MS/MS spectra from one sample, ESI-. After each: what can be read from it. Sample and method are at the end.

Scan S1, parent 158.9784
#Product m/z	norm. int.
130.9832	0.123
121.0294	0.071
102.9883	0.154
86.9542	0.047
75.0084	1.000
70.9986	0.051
No formula scored well. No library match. The spectrum may be mixed. Elutes at 0.6 min. Energy setting: 35.

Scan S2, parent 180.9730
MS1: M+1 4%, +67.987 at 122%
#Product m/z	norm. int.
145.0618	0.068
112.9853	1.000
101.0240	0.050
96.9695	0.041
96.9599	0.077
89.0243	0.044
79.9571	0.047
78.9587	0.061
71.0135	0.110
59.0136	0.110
[M-H+HCOONa]- of C2HF3O2, probably Trifluoroacetic acid, O=C(O)C(F)(F)F. Another ion of the same compound would help confirm this. (p = 0.77). Elutes at 0.7 min. Energy setting: 35.
Peaks: 112.9853: C2F3O2- (loss of CHNaO2)

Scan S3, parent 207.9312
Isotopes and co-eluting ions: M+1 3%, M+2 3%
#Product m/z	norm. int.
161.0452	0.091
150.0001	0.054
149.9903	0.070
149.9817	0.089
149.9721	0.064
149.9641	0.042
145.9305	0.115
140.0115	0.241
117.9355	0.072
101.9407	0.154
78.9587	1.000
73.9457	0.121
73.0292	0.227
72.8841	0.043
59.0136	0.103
Reads as inorganic or metal-containing ion. A better scan would help confirm this. (p = 0.78). Elutes at 0.6 min. Energy setting: 35.

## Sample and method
Source: Homo sapiens
Acquired on: Thermo Fusion Tribrid Orbitrap
Clinical group: ulcerative colitis
Material: colon biopsy
Treatment: before FMT-AID
Sample: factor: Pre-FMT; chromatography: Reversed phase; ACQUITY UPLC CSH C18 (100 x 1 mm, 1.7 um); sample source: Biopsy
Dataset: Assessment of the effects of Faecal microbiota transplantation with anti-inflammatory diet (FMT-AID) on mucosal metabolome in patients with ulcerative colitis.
